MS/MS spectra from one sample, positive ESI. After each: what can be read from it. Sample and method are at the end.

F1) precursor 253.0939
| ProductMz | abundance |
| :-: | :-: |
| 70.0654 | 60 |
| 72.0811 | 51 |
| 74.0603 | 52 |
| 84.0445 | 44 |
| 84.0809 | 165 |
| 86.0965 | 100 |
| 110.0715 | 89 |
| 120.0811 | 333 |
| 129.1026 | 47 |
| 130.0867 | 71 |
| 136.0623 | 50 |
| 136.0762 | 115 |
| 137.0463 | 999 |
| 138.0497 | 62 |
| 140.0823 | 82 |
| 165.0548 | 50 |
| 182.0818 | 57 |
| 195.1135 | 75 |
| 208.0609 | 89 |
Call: Likely Deoxyinosine, O=c1[nH]cnc2c1ncn2C1CC(O)C(CO)O1 (C10H12N4O4, [M+H]+). Confidence 0.72. Observed at 0.4 min.
Peaks:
182.0818 C9H12NO3+
140.0823 C6H10N3O+
137.0463 C5H5N4O+ (piece *n1cnc2c(=O)[nH]cnc21)
136.0762 C8H10NO+
120.0811 C8H10N+
110.0715 C5H8N3+
84.0809 C5H10N+
84.0445 C4H6NO+
74.0603 C3H8NO+
72.0811 C4H10N+
70.0654 C4H8N+
Ranked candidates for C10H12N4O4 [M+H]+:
Deoxyinosine, O=c1[nH]cnc2c1ncn2C1CC(O)C(CO)O1: 0.72
none of these: 0.28

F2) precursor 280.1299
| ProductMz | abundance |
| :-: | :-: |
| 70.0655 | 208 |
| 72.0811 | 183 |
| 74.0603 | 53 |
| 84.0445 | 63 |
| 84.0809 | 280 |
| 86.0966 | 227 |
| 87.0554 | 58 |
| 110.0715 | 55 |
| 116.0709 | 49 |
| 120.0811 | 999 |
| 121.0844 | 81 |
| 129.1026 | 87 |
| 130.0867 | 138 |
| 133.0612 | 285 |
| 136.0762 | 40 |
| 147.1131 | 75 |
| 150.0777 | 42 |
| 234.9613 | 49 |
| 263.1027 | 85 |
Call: [M+H]+ of C13H17N3O4; a weak lead is Phe-Asn, NC(=O)CC(NC(=O)C(N)Cc1ccccc1)C(=O)O or something close to it. Likely class: Carboxylic acids and derivatives. Confidence 0.58. Observed at 0.4 min.
Peaks:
263.1027 C13H15N2O4+
136.0762 C8H10NO+
133.0612 C4H9N2O3+
130.0867 C6H12NO2+
129.1026 C6H13N2O+
120.0811 C8H10N+
116.0709 C5H10NO2+
110.0715 C5H8N3+
87.0554 C3H7N2O+
86.0966 C5H12N+
84.0809 C5H10N+
84.0445 C4H6NO+
74.0603 C3H8NO+
72.0811 C4H10N+
70.0655 C4H8N+
Ranked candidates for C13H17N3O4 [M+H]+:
Phe-Asn, NC(=O)CC(NC(=O)C(N)Cc1ccccc1)C(=O)O: 0.58
none of these: 0.42

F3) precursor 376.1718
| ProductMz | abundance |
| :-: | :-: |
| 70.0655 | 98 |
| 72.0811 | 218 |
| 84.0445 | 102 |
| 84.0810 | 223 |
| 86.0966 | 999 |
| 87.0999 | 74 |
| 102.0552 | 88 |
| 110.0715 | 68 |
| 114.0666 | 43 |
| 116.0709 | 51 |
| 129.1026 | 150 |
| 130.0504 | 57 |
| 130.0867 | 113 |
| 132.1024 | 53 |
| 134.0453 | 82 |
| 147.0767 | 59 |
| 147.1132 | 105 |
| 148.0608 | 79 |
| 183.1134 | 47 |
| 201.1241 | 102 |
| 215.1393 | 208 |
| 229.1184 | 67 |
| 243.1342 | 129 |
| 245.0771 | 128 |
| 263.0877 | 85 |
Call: [M+H]+ of C15H25N3O8; a weak lead is Ile-Glu-Asp, CCC(C)C(N)C(=O)NC(CCC(=O)O)C(=O)NC(CC(=O)O)C(=O)O or something close to it. Confidence 0.52. Observed at 0.4 min.
Peaks:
263.0877 C9H15N2O7+
245.0771 C9H13N2O6+
243.1342 C11H19N2O4+
229.1184 C10H17N2O4+
215.1393 C10H19N2O3+
201.1241 C9H17N2O3+
183.1134 C9H15N2O2+
148.0608 C5H10NO4+
147.1132 C6H15N2O2+
147.0767 C5H11N2O3+
134.0453 C4H8NO4+
132.1024 C6H14NO2+
130.0867 C6H12NO2+
130.0504 C5H8NO3+
129.1026 C6H13N2O+
116.0709 C5H10NO2+
114.0666 C4H8N3O+
110.0715 C5H8N3+
102.0552 C4H8NO2+
86.0966 C5H12N+
84.0810 C5H10N+
84.0445 C4H6NO+
72.0811 C4H10N+
70.0655 C4H8N+
Ranked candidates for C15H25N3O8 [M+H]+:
Ile-Glu-Asp, CCC(C)C(N)C(=O)NC(CCC(=O)O)C(=O)NC(CC(=O)O)C(=O)O: 0.33
Leu-Glu-Asp, CC(C)CC(N)C(=O)NC(CCC(=O)O)C(=O)NC(CC(=O)O)C(=O)O: 0.05
none of these: 0.62

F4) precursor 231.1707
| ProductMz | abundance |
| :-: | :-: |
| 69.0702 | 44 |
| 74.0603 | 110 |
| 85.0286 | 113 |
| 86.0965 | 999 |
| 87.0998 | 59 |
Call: [M+H]+ of C11H22N2O3; a weak lead is H-Ile-Val-OH, CCC(C)C(N)C(=O)NC(C(=O)O)C(C)C or something close to it. Likely class: Carboxylic acids and derivatives. Confidence 0.51. Observed at 0.7 min.
Peaks:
86.0965 C5H12N+
85.0286 C4H5O2+
74.0603 C3H8NO+
69.0702 C5H9+
Ranked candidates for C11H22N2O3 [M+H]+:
H-Ile-Val-OH, CCC(C)C(N)C(=O)NC(C(=O)O)C(C)C: 0.51
Leucylvaline, CC(C)CC(N)C(=O)NC(C(=O)O)C(C)C: 0.06
none of these: 0.43

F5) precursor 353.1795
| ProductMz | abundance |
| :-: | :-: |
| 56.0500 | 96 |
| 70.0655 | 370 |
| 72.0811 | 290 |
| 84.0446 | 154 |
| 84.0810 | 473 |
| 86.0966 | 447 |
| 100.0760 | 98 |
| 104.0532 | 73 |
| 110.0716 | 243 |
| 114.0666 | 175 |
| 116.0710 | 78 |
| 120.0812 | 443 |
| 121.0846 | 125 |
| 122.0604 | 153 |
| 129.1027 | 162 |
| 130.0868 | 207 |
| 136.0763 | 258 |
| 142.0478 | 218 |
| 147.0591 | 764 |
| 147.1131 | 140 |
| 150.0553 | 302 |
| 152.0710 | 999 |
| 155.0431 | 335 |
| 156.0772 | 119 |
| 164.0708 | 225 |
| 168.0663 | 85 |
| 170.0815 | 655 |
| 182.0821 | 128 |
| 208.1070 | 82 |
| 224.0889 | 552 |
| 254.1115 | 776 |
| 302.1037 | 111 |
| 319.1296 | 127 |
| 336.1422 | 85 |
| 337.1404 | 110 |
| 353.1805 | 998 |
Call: [M+Na]+ of C14H26N4O5; a weak lead is Asn-Val-Val, CC(C)C(NC(=O)C(NC(=O)C(N)CC(N)=O)C(C)C)C(=O)O or something close to it. Another ion of the same compound would help confirm this. Confidence 0.52. Observed at 0.9 min.
Peaks:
353.1805 precursor
254.1115 C9H17N3NaO4+
208.1070 C8H15N3NaO2+
182.0821 C9H12NO3+
170.0815 C8H12NO3+
168.0663 C8H10NO3+
164.0708 C9H10NO2+
156.0772 C6H10N3O2+
155.0431 C4H8N2NaO3+
152.0710 C8H10NO2+
150.0553 C8H8NO2+
147.1131 C6H15N2O2+
142.0478 C4H9NNaO3+
136.0763 C8H10NO+
130.0868 C6H12NO2+
129.1027 C6H13N2O+
122.0604 C7H8NO+
120.0812 C8H10N+
116.0710 C5H10NO2+
114.0666 C4H8N3O+
110.0716 C5H8N3+
100.0760 C5H10NO+
86.0966 C5H12N+
84.0810 C5H10N+
84.0446 C4H6NO+
72.0811 C4H10N+
70.0655 C4H8N+
56.0500 C3H6N+

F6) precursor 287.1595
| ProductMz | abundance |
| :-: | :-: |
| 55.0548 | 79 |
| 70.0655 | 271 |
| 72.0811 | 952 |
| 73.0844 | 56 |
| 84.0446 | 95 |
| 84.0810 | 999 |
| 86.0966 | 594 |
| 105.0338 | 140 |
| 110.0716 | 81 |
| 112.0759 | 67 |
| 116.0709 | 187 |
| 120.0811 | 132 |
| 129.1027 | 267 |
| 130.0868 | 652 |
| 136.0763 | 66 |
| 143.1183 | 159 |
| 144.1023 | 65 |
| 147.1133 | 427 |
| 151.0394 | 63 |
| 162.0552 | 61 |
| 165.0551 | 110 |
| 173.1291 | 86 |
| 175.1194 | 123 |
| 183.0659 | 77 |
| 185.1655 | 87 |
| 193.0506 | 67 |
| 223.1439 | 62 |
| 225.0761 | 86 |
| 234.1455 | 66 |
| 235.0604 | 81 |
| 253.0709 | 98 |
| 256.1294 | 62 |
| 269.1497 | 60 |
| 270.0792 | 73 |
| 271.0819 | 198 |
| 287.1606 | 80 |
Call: Likely formula C13H22N2O5 ([M+H]+, ion C13H23N2O5+). Likely class: Carboxylic acids and derivatives. Confidence 0.72. Observed at 0.9 min.
Peaks:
287.1606 precursor
269.1497 C13H21N2O4+
223.1439 C12H19N2O2+
185.1655 C10H21N2O+
183.0659 C9H11O4+
173.1291 C8H17N2O2+
151.0394 C8H7O3+
147.1133 C6H15N2O2+
144.1023 C7H14NO2+
143.1183 C7H15N2O+
136.0763 C8H10NO+
130.0868 C6H12NO2+
129.1027 C6H13N2O+
120.0811 C8H10N+
116.0709 C5H10NO2+
112.0759 C6H10NO+
105.0338 C7H5O+
86.0966 C5H12N+
84.0810 C5H10N+
84.0446 C4H6NO+
72.0811 C4H10N+
70.0655 C4H8N+
55.0548 C4H7+

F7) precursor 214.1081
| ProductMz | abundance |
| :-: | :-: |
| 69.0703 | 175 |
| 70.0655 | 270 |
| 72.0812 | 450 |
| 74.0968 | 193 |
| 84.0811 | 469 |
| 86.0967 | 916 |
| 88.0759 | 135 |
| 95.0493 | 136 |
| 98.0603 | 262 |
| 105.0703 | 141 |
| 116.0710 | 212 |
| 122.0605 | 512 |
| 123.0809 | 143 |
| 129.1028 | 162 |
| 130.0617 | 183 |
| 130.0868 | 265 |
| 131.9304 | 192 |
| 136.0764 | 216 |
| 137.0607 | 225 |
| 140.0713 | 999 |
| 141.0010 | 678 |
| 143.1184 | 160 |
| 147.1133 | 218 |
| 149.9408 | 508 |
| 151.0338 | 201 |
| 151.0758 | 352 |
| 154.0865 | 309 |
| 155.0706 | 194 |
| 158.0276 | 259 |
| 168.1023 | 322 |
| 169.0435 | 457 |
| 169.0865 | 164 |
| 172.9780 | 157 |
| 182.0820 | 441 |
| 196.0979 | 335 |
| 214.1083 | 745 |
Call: Likely formula C10H15NO4 ([M+H]+, ion C10H16NO4+). Confidence 0.71. Observed at 1.3 min.
Peaks:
214.1083 precursor
196.0979 C10H14NO3+
182.0820 C9H12NO3+
169.0865 C9H13O3+
168.1023 C9H14NO2+
155.0706 C8H11O3+
154.0865 C8H12NO2+
151.0758 C9H11O2+
140.0713 C7H10NO2+
137.0607 C8H9O2+
136.0764 C8H10NO+
130.0868 C6H12NO2+
123.0809 C8H11O+
122.0605 C7H8NO+
116.0710 C5H10NO2+
105.0703 C8H9+
98.0603 C5H8NO+
95.0493 C6H7O+
88.0759 C4H10NO+
86.0967 C5H12N+
84.0811 C5H10N+
74.0968 C4H12N+
72.0812 C4H10N+
70.0655 C4H8N+
69.0703 C5H9+

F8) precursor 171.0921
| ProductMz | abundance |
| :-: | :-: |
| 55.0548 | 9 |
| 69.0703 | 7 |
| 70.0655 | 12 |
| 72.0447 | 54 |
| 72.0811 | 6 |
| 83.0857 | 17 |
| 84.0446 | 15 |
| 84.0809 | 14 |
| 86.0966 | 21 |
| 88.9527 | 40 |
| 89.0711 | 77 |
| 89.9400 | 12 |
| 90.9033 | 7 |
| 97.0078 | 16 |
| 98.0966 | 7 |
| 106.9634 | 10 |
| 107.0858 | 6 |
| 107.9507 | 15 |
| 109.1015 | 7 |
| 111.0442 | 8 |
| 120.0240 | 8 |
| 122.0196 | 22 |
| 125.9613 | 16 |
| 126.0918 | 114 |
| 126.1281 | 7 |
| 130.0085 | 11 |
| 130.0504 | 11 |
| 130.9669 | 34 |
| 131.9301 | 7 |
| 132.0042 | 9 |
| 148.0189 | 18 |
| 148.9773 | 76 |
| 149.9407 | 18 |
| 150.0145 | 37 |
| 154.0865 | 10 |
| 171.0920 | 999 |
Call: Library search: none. No confident formula. By mass alone: 109.1015 C8H13+, 107.0858 C8H11+, 83.0857 C6H11+, 69.0703 C5H9+, 55.0548 C4H7+. Observed at 1.5 min.

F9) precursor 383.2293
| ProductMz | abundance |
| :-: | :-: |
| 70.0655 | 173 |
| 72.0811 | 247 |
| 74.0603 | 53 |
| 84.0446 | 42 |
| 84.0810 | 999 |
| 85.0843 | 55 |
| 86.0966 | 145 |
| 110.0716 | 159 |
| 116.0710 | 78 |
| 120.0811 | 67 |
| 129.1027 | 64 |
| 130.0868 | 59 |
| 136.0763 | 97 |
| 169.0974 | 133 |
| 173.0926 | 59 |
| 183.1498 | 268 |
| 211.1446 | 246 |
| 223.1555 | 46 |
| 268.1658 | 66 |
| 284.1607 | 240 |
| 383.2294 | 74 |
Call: Best ion formula, uncertain: C18H31N4O5+. Another ion of the same compound would help confirm this. Confidence 0.72. Observed at 1.6 min.
Peaks:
383.2294 precursor
284.1607 C13H22N3O4+
268.1658 C13H22N3O3+
211.1446 C11H19N2O2+
183.1498 C10H19N2O+
173.0926 C7H13N2O3+
169.0974 C8H13N2O2+
136.0763 C8H10NO+
130.0868 C6H12NO2+
129.1027 C6H13N2O+
120.0811 C8H10N+
116.0710 C5H10NO2+
110.0716 C5H8N3+
86.0966 C5H12N+
84.0810 C5H10N+
84.0446 C4H6NO+
74.0603 C3H8NO+
72.0811 C4H10N+
70.0655 C4H8N+

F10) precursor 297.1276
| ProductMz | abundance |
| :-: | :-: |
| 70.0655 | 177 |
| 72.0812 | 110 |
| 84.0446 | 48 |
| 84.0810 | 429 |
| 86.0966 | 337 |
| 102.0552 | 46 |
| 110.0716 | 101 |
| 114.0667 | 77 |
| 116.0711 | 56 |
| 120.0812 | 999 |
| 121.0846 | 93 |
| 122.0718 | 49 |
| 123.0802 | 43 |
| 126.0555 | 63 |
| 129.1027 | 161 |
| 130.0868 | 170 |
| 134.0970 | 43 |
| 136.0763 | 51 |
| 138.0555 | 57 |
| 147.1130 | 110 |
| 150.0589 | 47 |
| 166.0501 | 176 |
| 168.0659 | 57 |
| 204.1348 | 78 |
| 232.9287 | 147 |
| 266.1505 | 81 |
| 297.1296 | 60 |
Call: [M+H]+ of C14H20N2O3S; probably H-Phe-Met-OH, CSCCC(NC(=O)C(N)Cc1ccccc1)C(=O)O or a near isomer. A better scan would help confirm this. Confidence 0.88. Observed at 1.9 min.
Peaks:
297.1296 precursor
168.0659 C8H10NO3+
166.0501 C8H8NO3+
150.0589 C5H12NO2S+
147.1130 C6H15N2O2+
138.0555 C7H8NO2+
136.0763 C8H10NO+
134.0970 C9H12N+
130.0868 C6H12NO2+
129.1027 C6H13N2O+
126.0555 C6H8NO2+
123.0802 C8H11O+
120.0812 C8H10N+
116.0711 C5H10NO2+
102.0552 C4H8NO2+
86.0966 C5H12N+
84.0810 C5H10N+
84.0446 C4H6NO+
72.0812 C4H10N+
70.0655 C4H8N+
Ranked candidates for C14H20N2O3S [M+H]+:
H-Phe-Met-OH, CSCCC(NC(=O)C(N)Cc1ccccc1)C(=O)O: 0.88
none of these: 0.12

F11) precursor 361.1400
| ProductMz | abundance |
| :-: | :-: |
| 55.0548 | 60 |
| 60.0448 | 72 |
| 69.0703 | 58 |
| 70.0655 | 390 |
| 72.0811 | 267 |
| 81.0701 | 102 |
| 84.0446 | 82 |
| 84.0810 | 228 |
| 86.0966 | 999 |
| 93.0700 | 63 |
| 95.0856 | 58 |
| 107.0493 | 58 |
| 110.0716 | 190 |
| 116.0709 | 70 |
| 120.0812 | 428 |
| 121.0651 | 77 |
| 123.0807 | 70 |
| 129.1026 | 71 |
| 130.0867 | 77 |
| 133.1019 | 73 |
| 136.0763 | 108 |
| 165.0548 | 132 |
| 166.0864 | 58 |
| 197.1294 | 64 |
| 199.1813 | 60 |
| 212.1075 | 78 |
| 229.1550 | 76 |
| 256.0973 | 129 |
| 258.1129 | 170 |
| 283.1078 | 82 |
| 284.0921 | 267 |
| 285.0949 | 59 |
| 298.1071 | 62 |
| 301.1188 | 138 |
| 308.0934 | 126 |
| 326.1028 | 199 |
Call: Best ion formula, uncertain: C18H21N2O6+. A better scan would help confirm this. Confidence 0.72. Observed at 2.5 min.
Peaks:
326.1028 C18H16NO5+
308.0934 C18H14NO4+
301.1188 C16H17N2O4+
298.1071 C17H16NO4+
284.0921 C16H14NO4+
283.1078 C16H15N2O3+
258.1129 C15H16NO3+
256.0973 C15H14NO3+
212.1075 C14H14NO+
197.1294 C10H17N2O2+
166.0864 C9H12NO2+
165.0548 C9H9O3+
136.0763 C8H10NO+
133.1019 C10H13+
130.0867 C6H12NO2+
129.1026 C6H13N2O+
123.0807 C8H11O+
121.0651 C8H9O+
120.0812 C8H10N+
116.0709 C5H10NO2+
107.0493 C7H7O+
95.0856 C7H11+
93.0700 C7H9+
86.0966 C5H12N+
84.0810 C5H10N+
84.0446 C4H6NO+
81.0701 C6H9+
72.0811 C4H10N+
70.0655 C4H8N+
69.0703 C5H9+
60.0448 C2H6NO+
55.0548 C4H7+

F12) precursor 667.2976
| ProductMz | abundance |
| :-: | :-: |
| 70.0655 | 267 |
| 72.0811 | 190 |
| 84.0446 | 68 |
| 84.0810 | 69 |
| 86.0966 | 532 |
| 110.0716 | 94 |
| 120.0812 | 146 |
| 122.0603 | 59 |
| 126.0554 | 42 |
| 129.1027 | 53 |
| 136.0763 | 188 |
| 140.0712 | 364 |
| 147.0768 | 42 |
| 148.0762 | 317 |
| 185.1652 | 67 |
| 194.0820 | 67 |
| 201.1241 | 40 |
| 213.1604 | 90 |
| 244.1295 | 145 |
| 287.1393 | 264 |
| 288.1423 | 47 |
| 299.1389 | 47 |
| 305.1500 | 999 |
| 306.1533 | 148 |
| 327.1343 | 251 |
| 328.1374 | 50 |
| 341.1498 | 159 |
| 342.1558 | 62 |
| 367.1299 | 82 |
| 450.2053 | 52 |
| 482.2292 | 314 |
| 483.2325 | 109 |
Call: Best ion formula, uncertain: C34H43N4O10+. Confidence 0.52. Observed at 2.5 min.
Peaks:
482.2292 C26H32N3O6+
367.1299 C20H19N2O5+
341.1498 C19H21N2O4+
327.1343 C18H19N2O4+
305.1500 C16H21N2O4+
299.1389 C17H19N2O3+
287.1393 C16H19N2O3+
244.1295 C10H18N3O4+
213.1604 C11H21N2O2+
201.1241 C9H17N2O3+
194.0820 C10H12NO3+
185.1652 C10H21N2O+
148.0762 C9H10NO+
147.0768 C5H11N2O3+
140.0712 C7H10NO2+
136.0763 C8H10NO+
129.1027 C6H13N2O+
126.0554 C6H8NO2+
122.0603 C7H8NO+
120.0812 C8H10N+
110.0716 C5H8N3+
86.0966 C5H12N+
84.0810 C5H10N+
84.0446 C4H6NO+
72.0811 C4H10N+
70.0655 C4H8N+

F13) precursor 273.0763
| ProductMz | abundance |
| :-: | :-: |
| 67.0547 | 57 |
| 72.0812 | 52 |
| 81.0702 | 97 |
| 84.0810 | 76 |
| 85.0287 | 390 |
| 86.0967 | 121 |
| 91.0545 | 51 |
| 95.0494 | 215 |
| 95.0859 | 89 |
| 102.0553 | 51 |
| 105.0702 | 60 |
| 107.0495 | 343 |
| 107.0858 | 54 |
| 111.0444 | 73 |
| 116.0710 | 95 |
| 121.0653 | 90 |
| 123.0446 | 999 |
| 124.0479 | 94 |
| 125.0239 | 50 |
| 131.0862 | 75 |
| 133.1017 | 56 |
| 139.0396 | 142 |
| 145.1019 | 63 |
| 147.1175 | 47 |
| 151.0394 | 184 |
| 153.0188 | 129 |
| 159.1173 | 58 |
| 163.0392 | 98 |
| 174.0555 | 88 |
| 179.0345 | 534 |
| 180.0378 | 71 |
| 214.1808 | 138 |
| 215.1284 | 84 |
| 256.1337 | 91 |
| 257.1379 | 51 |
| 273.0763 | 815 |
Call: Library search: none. No confident formula. By mass alone: 139.0396 C7H7O3+, 131.0862 C10H11+, 125.0239 C6H5O3+, 123.0446 C7H7O2+, 121.0653 C8H9O+, 116.0710 C5H10NO2+, 111.0444 C6H7O2+, 107.0495 C7H7O+, 105.0702 C8H9+, 102.0553 C4H8NO2+, 95.0494 C6H7O+, 91.0545 C7H7+, 86.0967 C5H12N+, 85.0287 C4H5O2+, 84.0810 C5H10N+, 72.0812 C4H10N+, 67.0547 C5H7+. Observed at 2.7 min.

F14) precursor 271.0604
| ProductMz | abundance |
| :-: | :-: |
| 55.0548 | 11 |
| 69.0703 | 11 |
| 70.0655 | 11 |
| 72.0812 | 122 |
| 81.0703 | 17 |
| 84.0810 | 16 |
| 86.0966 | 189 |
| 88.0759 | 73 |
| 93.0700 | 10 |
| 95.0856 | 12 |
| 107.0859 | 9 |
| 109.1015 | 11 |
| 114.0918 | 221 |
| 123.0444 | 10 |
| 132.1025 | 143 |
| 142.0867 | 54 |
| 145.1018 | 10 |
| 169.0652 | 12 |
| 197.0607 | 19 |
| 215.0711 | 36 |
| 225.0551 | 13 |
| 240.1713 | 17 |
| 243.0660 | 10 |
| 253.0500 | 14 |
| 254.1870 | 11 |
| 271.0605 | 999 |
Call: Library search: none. No confident formula. By mass alone: 142.0867 C7H12NO2+, 132.1025 C6H14NO2+, 114.0918 C6H12NO+, 88.0759 C4H10NO+, 86.0966 C5H12N+, 84.0810 C5H10N+, 72.0812 C4H10N+. Often a marker: 86.0966 (leucine or isoleucine immonium); isomers are possible. Observed at 2.8 min.

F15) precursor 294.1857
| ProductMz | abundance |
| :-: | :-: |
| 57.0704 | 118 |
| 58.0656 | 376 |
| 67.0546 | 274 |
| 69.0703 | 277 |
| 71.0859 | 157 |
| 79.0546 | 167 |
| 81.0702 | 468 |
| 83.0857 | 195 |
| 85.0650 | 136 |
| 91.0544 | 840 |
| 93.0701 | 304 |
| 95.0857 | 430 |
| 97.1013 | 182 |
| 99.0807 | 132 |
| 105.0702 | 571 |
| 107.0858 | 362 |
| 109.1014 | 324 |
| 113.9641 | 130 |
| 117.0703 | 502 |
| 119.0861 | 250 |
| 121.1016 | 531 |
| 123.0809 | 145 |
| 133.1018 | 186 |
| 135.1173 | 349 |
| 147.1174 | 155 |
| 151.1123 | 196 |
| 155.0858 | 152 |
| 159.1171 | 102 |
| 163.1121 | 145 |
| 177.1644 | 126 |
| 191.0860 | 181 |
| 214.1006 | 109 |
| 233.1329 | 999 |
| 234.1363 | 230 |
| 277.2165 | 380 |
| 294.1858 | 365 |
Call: Best ion formula, uncertain: C20H24NO+. Confidence 0.72. Observed at 3.9 min.
Peaks:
294.1858 precursor
233.1329 C18H17+
191.0860 C15H11+
163.1121 C11H15O+
159.1171 C12H15+
155.0858 C12H11+
151.1123 C10H15O+
147.1174 C11H15+
135.1173 C10H15+
133.1018 C10H13+
123.0809 C8H11O+
121.1016 C9H13+
119.0861 C9H11+
117.0703 C9H9+
109.1014 C8H13+
107.0858 C8H11+
105.0702 C8H9+
99.0807 C6H11O+
97.1013 C7H13+
95.0857 C7H11+
93.0701 C7H9+
91.0544 C7H7+
85.0650 C5H9O+
83.0857 C6H11+
81.0702 C6H9+
79.0546 C6H7+
71.0859 C5H11+
69.0703 C5H9+
67.0546 C5H7+
58.0656 C3H8N+
57.0704 C4H9+
Ranked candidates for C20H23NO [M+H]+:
Amitriptylinoxide, C[N+](C)([O-])CCC=C1c2ccccc2CCc2ccccc21: 0.17
none of these: 0.83

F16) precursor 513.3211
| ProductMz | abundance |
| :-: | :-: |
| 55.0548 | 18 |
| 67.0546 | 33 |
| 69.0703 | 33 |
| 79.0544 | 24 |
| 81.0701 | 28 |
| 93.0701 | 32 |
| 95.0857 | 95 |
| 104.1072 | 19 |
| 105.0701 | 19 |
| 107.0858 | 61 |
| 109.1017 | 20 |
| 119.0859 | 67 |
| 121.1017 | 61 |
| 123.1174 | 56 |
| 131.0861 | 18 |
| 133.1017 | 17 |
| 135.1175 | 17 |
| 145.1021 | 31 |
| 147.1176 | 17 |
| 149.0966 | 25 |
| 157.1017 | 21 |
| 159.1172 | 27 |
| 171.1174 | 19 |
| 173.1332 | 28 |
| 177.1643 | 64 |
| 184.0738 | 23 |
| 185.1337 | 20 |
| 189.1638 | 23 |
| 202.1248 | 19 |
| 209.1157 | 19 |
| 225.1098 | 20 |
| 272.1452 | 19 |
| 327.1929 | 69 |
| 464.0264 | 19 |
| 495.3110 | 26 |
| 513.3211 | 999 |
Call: Best ion formula, uncertain: C31H45O6+. Confidence 0.80. Observed at 4.5 min.
Peaks:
513.3211 precursor
495.3110 C31H43O5+
189.1638 C14H21+
185.1337 C14H17+
184.0738 C9H12O4+•
177.1643 C13H21+
173.1332 C13H17+
171.1174 C13H15+
159.1172 C12H15+
157.1017 C12H13+
149.0966 C10H13O+
147.1176 C11H15+
145.1021 C11H13+
135.1175 C10H15+
133.1017 C10H13+
131.0861 C10H11+
123.1174 C9H15+
121.1017 C9H13+
119.0859 C9H11+
109.1017 C8H13+
107.0858 C8H11+
105.0701 C8H9+
95.0857 C7H11+
93.0701 C7H9+
81.0701 C6H9+
79.0544 C6H7+
69.0703 C5H9+
67.0546 C5H7+
55.0548 C4H7+

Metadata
Source: Mus musculus
Instrument: Q-Exactive
Preparation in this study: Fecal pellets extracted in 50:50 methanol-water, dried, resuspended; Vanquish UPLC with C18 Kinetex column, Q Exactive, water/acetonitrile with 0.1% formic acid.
Material: feces
Project: assorted dataset
MassIVE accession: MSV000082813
